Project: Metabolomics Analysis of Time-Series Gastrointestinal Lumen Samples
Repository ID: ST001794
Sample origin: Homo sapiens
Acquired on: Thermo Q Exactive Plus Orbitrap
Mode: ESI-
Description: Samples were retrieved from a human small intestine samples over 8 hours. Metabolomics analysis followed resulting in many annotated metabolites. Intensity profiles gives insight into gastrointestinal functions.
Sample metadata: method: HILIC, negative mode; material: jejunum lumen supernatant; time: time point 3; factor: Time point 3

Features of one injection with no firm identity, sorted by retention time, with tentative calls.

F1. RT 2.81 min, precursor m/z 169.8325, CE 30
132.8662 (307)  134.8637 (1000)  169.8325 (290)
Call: Likely inorganic or metal-containing ion. A better scan would help confirm this. (p = 0.78)

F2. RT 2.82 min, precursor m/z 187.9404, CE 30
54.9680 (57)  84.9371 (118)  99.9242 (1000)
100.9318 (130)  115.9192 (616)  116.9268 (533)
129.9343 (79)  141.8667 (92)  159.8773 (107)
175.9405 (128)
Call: Likely inorganic or metal-containing ion. (p = 0.80)

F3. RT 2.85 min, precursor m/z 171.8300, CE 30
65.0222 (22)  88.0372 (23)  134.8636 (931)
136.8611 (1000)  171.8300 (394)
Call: Likely inorganic or metal-containing ion. A better scan would help confirm this. (p = 0.78)
